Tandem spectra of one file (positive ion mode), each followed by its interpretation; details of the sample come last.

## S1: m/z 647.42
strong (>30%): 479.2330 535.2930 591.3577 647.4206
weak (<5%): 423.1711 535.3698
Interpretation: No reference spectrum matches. No formula scored well. Observed at 3489 s.

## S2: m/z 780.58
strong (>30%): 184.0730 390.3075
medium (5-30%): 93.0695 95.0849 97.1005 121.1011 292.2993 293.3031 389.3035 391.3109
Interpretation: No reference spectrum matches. No formula scored well. Fragments with one fitting formula: 121.1011 C9H13+, 97.1005 C7H13+, 95.0849 C7H11+, 93.0695 C7H9+. Observed at 3495 s.

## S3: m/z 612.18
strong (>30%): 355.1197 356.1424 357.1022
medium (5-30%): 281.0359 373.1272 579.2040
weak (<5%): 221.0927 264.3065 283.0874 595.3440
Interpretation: Likely siloxane background ion. This scan alone may not settle the call. Observed at 3539 s.

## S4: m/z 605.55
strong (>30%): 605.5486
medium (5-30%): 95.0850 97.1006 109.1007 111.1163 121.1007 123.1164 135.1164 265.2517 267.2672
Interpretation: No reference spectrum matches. No formula scored well. Fragments with one fitting formula: 135.1164 C10H15+, 123.1164 C9H15+, 121.1007 C9H13+, 111.1163 C8H15+, 109.1007 C8H13+, 97.1006 C7H13+, 95.0850 C7H11+. Observed at 3558 s.

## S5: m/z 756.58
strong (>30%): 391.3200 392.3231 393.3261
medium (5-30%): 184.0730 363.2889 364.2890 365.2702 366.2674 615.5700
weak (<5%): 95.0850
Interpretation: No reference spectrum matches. No formula scored well. Observed at 3596 s.

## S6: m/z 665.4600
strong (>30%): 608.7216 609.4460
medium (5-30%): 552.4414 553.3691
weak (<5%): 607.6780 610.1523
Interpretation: Tentative composition C42H64O4P+. What was isolated is the M+2 isotope of that ion. Observed at 3612 s.

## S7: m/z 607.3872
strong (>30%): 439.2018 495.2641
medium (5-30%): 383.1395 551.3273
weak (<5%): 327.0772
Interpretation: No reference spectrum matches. No formula scored well. Observed at 3613 s.

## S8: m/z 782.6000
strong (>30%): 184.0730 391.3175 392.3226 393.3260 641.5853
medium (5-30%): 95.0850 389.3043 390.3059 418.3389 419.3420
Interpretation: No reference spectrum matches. No formula scored well. Fragments with one fitting formula: 95.0850 C7H11+. Observed at 3622 s.

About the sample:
Organism: Homo sapiens
Acquired on: LTQ Orbitrap Velos
This injection: extract: MPLEx chloroform phase (lipids); treatment: icMERS-CoV infection; material: primary human microvascular endothelial cells; method: lipidomics, positive mode, HSS T3 column, LTQ Orbitrap Velos; time: 12 h
Project: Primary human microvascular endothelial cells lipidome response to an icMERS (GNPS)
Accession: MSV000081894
